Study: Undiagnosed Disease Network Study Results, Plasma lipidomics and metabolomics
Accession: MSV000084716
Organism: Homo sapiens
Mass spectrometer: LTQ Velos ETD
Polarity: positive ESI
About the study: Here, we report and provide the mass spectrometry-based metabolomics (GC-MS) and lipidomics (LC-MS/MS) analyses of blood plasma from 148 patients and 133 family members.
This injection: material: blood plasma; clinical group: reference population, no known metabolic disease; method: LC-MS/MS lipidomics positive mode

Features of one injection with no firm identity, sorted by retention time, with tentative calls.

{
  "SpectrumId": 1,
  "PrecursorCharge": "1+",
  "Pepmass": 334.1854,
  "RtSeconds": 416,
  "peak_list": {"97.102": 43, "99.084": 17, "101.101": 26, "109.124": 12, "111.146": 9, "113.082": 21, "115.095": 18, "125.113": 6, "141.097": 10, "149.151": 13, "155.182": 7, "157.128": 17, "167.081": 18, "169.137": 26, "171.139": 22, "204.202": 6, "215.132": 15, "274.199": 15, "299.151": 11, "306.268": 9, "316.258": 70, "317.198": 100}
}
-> Composition C15H28NO7+; not identified further. A better scan would help confirm this.

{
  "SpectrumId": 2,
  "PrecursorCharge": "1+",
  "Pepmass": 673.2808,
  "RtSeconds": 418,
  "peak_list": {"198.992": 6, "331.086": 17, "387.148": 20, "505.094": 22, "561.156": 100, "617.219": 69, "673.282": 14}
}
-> Losses from the precursor: C4H8 to 617.219. Candidate ion formulas, none certain: C33H46NaO13+ (93% of fragment height).

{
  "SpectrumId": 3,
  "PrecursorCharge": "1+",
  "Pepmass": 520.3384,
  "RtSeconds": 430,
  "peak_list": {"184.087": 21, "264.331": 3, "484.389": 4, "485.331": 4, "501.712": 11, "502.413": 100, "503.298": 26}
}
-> Composition C26H51NO7P+; not identified further. A better scan would help confirm this. Some main peaks are unassigned, so the spectrum may be mixed.

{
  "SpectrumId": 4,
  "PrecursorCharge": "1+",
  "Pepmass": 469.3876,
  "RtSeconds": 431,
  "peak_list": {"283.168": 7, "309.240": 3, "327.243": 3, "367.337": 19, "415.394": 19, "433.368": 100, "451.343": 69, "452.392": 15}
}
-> Tentative composition C28H53O5+. A better scan would help confirm this.
Peaks:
- m/z 367.337 C27H43+
- m/z 433.368 C28H49O3+ (2 H2O lost)

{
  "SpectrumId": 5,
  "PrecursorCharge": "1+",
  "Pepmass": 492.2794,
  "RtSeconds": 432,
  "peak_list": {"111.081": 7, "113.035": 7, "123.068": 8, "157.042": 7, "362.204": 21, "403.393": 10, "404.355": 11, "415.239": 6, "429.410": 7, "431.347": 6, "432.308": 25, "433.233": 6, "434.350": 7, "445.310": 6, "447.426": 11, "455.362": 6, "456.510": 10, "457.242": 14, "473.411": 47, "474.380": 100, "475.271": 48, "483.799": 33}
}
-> Composition C23H42NO10+; not identified further. A better scan would help confirm this.

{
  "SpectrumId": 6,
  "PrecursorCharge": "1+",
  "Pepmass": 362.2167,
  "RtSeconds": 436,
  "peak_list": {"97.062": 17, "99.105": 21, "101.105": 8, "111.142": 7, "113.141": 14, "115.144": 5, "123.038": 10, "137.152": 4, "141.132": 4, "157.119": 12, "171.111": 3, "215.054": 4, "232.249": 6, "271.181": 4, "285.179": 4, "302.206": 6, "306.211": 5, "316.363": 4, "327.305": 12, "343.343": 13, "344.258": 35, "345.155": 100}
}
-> Composition C17H32NO7+; not identified further. A better scan would help confirm this. Some main peaks are unassigned, so the spectrum may be mixed.

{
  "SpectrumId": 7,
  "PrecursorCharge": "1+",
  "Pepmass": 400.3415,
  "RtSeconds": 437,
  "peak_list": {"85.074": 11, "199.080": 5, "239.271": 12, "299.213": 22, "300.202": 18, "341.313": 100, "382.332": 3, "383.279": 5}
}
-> Composition C23H46NO4+; not identified further.

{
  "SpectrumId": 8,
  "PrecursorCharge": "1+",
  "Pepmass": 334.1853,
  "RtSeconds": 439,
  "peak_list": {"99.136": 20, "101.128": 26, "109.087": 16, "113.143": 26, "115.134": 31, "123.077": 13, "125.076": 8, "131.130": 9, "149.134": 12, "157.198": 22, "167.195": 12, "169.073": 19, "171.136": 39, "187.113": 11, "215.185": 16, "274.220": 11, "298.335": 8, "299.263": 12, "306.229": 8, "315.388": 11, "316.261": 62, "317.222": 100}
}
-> Composition C15H28NO7+; not identified further. A better scan would help confirm this.
